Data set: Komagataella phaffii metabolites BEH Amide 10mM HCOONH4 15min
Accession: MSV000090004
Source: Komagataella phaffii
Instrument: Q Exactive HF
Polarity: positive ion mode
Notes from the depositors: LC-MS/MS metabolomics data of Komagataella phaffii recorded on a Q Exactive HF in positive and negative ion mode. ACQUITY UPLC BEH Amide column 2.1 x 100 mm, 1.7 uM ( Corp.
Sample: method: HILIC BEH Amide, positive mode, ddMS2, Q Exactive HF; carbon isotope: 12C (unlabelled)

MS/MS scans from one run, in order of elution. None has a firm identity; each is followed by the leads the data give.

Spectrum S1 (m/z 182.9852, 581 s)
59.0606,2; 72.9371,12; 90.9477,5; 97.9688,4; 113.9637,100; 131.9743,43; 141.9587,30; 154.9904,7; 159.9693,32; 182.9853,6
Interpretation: Reads as inorganic or metal-containing ion.

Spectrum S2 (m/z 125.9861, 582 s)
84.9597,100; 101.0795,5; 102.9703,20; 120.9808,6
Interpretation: Reads as calcium adduct ion (CaC3H4NO2+).

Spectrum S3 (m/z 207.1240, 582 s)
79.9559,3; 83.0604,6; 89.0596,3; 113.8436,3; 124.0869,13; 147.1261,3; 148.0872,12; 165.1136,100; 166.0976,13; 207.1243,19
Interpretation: Likely formula C10H14N4O ([M+H]+, ion C10H15N4O+).
Peak formulas, by exact mass: m/z 83.0604 C4H7N2+; m/z 124.0869 C6H10N3+ (loss of C4H5NO); m/z 148.0872 C8H10N3+ (loss of C2H5NO); m/z 165.1136 C8H13N4+ (loss of C2H2O); m/z 166.0976 C8H12N3O+ (loss of C2H3N); m/z 207.1243 precursor

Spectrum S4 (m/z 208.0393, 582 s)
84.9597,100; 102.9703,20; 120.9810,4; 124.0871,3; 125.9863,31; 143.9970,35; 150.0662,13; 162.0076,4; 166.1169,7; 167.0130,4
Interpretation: Reads as calcium adduct ion (CaC7H10N3O2+).

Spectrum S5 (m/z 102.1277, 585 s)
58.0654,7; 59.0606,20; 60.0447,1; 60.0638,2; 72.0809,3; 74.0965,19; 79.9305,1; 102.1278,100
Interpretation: Composition C6H16N+; not identified further. Class: Organonitrogen compounds.
Peak formulas, by exact mass: m/z 58.0654 C3H8N+ (loss of C3H8); m/z 72.0809 C4H10N+ (loss of C2H6); m/z 74.0965 C4H12N+ (loss of C2H4); m/z 102.1278 precursor

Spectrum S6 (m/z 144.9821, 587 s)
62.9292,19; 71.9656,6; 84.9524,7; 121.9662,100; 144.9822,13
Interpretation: Reads as inorganic or metal-containing ion.

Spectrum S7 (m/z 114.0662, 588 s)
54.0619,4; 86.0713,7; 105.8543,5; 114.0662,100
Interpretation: Likely formula C4H7N3O ([M+H]+, ion C4H8N3O+).

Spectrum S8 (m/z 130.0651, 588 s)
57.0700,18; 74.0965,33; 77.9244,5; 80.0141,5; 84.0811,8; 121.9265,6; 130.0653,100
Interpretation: No confident match or formula.

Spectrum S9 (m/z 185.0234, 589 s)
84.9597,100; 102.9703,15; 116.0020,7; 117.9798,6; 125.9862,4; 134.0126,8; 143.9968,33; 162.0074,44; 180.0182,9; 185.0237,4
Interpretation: Reads as calcium adduct ion (CaC5H9N2O3+).

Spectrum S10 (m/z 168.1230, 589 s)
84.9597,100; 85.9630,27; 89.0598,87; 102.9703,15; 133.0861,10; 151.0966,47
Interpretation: Composition C6H18NO4+; not identified further. Class: Organooxygen compounds.
Peak formulas, by exact mass: m/z 89.0598 C4H9O2+ (loss of C2H9NO2); m/z 133.0861 C6H13O3+ (loss of H2O + NH3); m/z 151.0966 C6H15O4+ (loss of NH3)

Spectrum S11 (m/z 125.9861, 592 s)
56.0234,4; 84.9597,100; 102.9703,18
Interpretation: Reads as calcium adduct ion (CaC3H4NO2+). A better scan would help confirm this.

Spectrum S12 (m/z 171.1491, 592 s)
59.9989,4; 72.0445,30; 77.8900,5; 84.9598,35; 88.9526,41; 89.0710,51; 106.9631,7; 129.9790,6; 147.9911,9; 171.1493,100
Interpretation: Likely formula C9H18N2O ([M+H]+, ion C9H19N2O+).

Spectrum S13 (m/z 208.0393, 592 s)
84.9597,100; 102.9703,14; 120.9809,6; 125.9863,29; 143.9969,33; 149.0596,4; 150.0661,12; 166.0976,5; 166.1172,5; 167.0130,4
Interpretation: Reads as calcium adduct ion (CaC7H10N3O2+).

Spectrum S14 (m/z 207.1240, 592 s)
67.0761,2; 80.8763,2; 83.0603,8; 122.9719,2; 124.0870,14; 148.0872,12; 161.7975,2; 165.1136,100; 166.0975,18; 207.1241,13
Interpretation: Likely formula C10H14N4O ([M+H]+, ion C10H15N4O+).
Peak formulas, by exact mass: m/z 83.0603 C4H7N2+; m/z 124.0870 C6H10N3+ (loss of C4H5NO); m/z 148.0872 C8H10N3+ (loss of C2H5NO); m/z 165.1136 C8H13N4+ (loss of C2H2O); m/z 166.0975 C8H12N3O+ (loss of C2H3N); m/z 207.1241 precursor

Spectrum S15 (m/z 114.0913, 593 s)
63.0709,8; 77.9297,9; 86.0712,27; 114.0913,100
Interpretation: Tentative composition C6H12NO+.

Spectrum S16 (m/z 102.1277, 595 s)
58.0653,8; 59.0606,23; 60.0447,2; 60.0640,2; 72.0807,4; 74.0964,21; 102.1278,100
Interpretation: Composition C6H16N+; not identified further. Class: Organonitrogen compounds.
Peak formulas, by exact mass: m/z 58.0653 C3H8N+ (loss of C3H8); m/z 72.0807 C4H10N+ (loss of C2H6); m/z 74.0964 C4H12N+ (loss of C2H4); m/z 102.1278 precursor

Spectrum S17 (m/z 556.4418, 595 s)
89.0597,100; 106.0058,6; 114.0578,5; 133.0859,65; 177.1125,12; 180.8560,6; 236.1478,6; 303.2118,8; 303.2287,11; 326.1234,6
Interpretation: [M+NH4]+ of C28H58O9; a weak lead is Octaethylene glycol monododecyl ether, CCCCCCCCCCCCOCCOCCOCCOCCOCCOCCOCCOCCO or something close to it. Class: Organooxygen compounds.
Structure candidates for C28H58O9 [M+NH4]+, most likely first: Octaethylene glycol monododecyl ether, CCCCCCCCCCCCOCCOCCOCCOCCOCCOCCOCCOCCO 0.44; something else 0.56
Peak formulas, by exact mass: m/z 89.0597 C4H9O2+; m/z 133.0859 C6H13O3+; m/z 177.1125 C8H17O4+

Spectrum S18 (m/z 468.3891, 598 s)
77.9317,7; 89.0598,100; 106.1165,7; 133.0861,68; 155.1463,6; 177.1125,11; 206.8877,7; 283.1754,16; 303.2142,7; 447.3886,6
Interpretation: Likely formula C24H50O7 ([M+NH4]+, ion C24H54NO7+). Class: Organooxygen compounds.
Structure candidates for C24H50O7 [M+NH4]+, most likely first: Hexaethylene glycol monododecyl ether, CCCCCCCCCCCCOCCOCCOCCOCCOCCOCCO 0.09; CCCCCCCCCCC(C)OCCOCCOCCOCCOCCOCCO (in silico) 0.05; CCCCCCCC(CCCC)OCCOCCOCCOCCOCCOCCO 0.04; something else 0.82
Peak formulas, by exact mass: m/z 283.1754 C12H27O7+

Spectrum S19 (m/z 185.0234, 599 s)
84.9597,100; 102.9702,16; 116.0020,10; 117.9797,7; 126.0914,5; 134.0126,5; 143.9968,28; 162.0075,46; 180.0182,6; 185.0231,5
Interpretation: Reads as calcium adduct ion (CaC5H9N2O3+).

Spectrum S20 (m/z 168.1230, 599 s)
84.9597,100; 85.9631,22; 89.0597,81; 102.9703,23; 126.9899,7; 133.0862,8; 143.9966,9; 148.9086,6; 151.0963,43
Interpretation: Composition C6H18NO4+; not identified further. Much of the strong signal is not assigned to this ion.

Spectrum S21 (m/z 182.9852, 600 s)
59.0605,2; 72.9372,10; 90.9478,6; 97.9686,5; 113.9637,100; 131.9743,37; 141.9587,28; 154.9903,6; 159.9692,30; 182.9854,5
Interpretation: Reads as inorganic or metal-containing ion.

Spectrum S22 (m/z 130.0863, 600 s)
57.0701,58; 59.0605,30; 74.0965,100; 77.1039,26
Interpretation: Likely formula C6H11NO2 ([M+H]+, ion C6H12NO2+).
Peak formulas, by exact mass: m/z 57.0701 C4H9+ (loss of C2H3NO2); m/z 74.0965 C4H12N+ (loss of C2O2)

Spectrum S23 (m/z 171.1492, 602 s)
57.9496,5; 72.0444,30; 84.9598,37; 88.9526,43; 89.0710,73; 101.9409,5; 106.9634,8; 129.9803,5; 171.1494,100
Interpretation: Likely formula C9H18N2O ([M+H]+, ion C9H19N2O+).
Structure candidates for C9H18N2O [M+H]+, most likely first: 3-Cyclohexyl-1,1-dimethylurea, CN(C)C(=O)NC1CCCCC1 0.25; something else 0.75
Peak formulas, by exact mass: m/z 72.0444 C3H6NO+ (loss of C6H13N); m/z 89.0710 C3H9N2O+ (loss of C6H10); m/z 171.1494 precursor

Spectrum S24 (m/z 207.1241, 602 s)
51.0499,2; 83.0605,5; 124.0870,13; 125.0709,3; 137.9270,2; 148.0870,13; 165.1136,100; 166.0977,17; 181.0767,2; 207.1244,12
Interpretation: Likely formula C10H14N4O ([M+H]+, ion C10H15N4O+).
Peak formulas, by exact mass: m/z 83.0605 C4H7N2+; m/z 124.0870 C6H10N3+ (loss of C4H5NO); m/z 148.0870 C8H10N3+ (loss of C2H5NO); m/z 165.1136 C8H13N4+ (loss of C2H2O); m/z 166.0977 C8H12N3O+ (loss of C2H3N); m/z 207.1244 precursor

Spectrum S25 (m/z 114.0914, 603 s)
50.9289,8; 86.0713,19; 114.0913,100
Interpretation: Tentative composition C6H12NO+. A better scan would help confirm this.

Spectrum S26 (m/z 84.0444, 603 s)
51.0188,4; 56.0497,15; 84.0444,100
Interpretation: Likely formula C4H5NO ([M+H]+, ion C4H6NO+). A better scan would help confirm this.
Peak formulas, by exact mass: m/z 56.0497 C3H6N+ (loss of CO); m/z 84.0444 precursor

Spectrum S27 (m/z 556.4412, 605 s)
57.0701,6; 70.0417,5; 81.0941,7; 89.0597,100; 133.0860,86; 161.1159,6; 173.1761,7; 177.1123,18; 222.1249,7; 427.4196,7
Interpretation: [M+NH4]+ of C28H58O9; a weak lead is Octaethylene glycol monododecyl ether, CCCCCCCCCCCCOCCOCCOCCOCCOCCOCCOCCOCCO or something close to it. Class: Organooxygen compounds.
Structure candidates for C28H58O9 [M+NH4]+, most likely first: Octaethylene glycol monododecyl ether, CCCCCCCCCCCCOCCOCCOCCOCCOCCOCCOCCOCCO 0.40; something else 0.60
Peak formulas, by exact mass: m/z 57.0701 C4H9+; m/z 89.0597 C4H9O2+; m/z 133.0860 C6H13O3+; m/z 177.1123 C8H17O4+

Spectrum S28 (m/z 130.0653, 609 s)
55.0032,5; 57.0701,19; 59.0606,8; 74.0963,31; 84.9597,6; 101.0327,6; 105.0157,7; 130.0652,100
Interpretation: Tentative composition C9H8N+.

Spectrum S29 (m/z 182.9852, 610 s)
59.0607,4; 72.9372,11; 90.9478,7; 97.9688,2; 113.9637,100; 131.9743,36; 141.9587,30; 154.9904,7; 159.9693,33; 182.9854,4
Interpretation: Reads as inorganic or metal-containing ion.

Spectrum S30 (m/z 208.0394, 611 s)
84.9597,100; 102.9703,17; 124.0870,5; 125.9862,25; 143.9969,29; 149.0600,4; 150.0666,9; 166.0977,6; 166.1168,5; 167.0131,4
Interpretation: Reads as inorganic or metal-containing ion.

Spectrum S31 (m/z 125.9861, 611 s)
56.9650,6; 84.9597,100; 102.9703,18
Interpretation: Reads as calcium adduct ion (CaC3H4NO2+).

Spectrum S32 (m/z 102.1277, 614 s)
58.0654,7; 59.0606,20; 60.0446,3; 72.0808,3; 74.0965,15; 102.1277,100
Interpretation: Likely formula C6H15N ([M+H]+, ion C6H16N+). Class: Organonitrogen compounds.
Structure candidates for C6H15N [M+H]+, most likely first: Triethylamine, CCN(CC)CC 0.36; hexylamine, CCCCCCN 0.03; something else 0.61
Peak formulas, by exact mass: m/z 58.0654 C3H8N+ (loss of C3H8); m/z 72.0808 C4H10N+ (loss of C2H6); m/z 74.0965 C4H12N+ (loss of C2H4); m/z 102.1277 precursor

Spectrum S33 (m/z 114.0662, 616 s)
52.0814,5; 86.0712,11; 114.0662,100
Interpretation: Likely formula C4H7N3O ([M+H]+, ion C4H8N3O+). A better scan would help confirm this.
Structure candidates for C4H7N3O [M+H]+, most likely first: Creatinine, Cn1cc(O)nc1N 0.15; something else 0.85
Peak formulas, by exact mass: m/z 86.0712 C3H8N3+ (loss of CO); m/z 114.0662 precursor

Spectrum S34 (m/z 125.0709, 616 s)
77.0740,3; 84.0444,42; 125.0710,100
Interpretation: Composition C6H9N2O+; not identified further. A better scan would help confirm this.
Peak formulas, by exact mass: m/z 84.0444 C4H6NO+ (loss of C2H3N); m/z 125.0710 precursor
